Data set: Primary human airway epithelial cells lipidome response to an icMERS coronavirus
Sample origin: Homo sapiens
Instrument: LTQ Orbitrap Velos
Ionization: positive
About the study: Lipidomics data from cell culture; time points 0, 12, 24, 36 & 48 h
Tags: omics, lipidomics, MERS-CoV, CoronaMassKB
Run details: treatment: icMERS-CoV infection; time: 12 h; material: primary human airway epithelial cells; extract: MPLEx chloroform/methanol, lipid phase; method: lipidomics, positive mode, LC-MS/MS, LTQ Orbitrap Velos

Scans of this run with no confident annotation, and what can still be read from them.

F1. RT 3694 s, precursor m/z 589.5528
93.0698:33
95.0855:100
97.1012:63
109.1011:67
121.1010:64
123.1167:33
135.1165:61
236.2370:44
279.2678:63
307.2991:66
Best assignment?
Likely formula C39H72O3 ([M+H]+, ion C39H73O3+).
Fragment ions: 93.0698 C7H9+ | 95.0855 C7H11+ | 97.1012 C7H13+ | 109.1011 C8H13+ | 121.1010 C9H13+ | 123.1167 C9H15+ | 135.1165 C10H15+ | 279.2678 C19H35O+ | 307.2991 C21H39O+

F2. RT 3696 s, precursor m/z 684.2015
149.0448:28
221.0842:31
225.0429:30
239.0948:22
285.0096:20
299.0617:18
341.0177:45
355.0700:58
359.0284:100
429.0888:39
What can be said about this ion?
Likely siloxane background ion.

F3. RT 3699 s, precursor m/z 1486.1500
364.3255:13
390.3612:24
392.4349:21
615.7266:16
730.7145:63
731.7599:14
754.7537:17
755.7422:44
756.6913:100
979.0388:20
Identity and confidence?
Ion formula probably C82H164N2NaO14P2+. Another ion of the same compound would help confirm this. Some main peaks are unassigned, so the spectrum may be mixed.

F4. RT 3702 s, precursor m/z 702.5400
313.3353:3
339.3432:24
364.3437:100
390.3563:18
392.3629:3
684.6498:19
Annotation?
The ion is C39H77NO7P+. A better scan would help confirm this. Some main peaks are unassigned, so the spectrum may be mixed.

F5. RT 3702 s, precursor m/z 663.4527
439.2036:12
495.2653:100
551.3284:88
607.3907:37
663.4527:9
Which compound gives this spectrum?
Likely Tris(2,4-di-tert-butylphenyl)phosphate, CC(C)(C)c1ccc(OP(=O)(Oc2ccc(C(C)(C)C)cc2C(C)(C)C)Oc2ccc(C(C)(C)C)cc2C(C)(C)C)c(C(C)(C)C)c1 (C42H63O4P, [M+H]+). Likely class: Organic phosphoric acids and derivatives.
Possible structures for C42H63O4P [M+H]+ (probability): 0.80 Tris(2,4-di-tert-butylphenyl)phosphate, CC(C)(C)c1ccc(OP(=O)(Oc2ccc(C(C)(C)C)cc2C(C)(C)C)Oc2ccc(C(C)(C)C)cc2C(C)(C)C)c(C(C)(C)C)c1 | 0.04 tris(3,5-ditert-butylphenyl) phosphate, CC(C)(C)c1cc(OP(=O)(Oc2cc(C(C)(C)C)cc(C(C)(C)C)c2)Oc2cc(C(C)(C)C)cc(C(C)(C)C)c2)cc(C(C)(C)C)c1 | 0.16 not listed
Fragment ions: 439.2036 C26H32O4P+ | 495.2653 C30H40O4P+ | 551.3284 C34H48O4P+ | 607.3907 C38H56O4P+ | 663.4527 precursor

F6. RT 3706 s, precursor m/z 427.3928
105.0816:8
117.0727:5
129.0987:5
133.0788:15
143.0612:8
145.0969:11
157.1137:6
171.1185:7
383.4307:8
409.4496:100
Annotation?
The ion is C30H51O+. A better scan would help confirm this. Some main peaks are unassigned, so the spectrum may be mixed.

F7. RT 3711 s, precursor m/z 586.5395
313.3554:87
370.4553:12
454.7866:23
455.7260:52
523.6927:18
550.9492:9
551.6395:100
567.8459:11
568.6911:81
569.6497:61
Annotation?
Ion formula probably C35H72NO5+. Some main peaks are unassigned, so the spectrum may be mixed.

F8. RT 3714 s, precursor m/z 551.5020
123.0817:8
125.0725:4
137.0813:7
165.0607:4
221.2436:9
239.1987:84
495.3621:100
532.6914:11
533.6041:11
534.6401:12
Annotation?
The ion is C35H67O4+. A better scan would help confirm this.

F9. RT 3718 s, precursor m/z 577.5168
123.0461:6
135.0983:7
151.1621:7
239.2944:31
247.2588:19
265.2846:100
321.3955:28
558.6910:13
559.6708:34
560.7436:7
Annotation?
The ion is C37H69O4+. A better scan would help confirm this.

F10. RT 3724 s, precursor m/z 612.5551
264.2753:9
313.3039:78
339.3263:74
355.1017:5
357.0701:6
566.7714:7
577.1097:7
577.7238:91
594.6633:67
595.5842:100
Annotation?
Ion formula probably C37H74NO5+. Some main peaks are unassigned, so the spectrum may be mixed.

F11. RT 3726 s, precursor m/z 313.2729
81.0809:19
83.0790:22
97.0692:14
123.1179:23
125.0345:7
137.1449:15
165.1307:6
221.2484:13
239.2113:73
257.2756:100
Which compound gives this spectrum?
The ion is C19H37O3+. A better scan would help confirm this. Some main peaks are unassigned, so the spectrum may be mixed.

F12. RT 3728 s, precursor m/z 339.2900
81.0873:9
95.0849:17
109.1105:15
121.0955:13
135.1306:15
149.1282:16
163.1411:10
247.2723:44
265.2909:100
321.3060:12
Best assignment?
The ion is C21H39O3+. A better scan would help confirm this.

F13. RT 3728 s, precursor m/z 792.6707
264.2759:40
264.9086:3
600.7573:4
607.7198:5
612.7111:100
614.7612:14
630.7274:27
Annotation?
The ion is C48H90NO7+. A better scan would help confirm this. Some main peaks are unassigned, so the spectrum may be mixed.

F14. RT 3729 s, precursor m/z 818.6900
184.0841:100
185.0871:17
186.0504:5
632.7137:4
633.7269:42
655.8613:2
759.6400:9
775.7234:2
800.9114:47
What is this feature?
Ion formula probably C50H92NO7+. A better scan would help confirm this. Some main peaks are unassigned, so the spectrum may be mixed.

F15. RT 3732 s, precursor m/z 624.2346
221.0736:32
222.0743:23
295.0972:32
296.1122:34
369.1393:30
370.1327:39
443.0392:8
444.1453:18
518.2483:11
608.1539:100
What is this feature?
Likely siloxane background ion. A better scan would help confirm this.
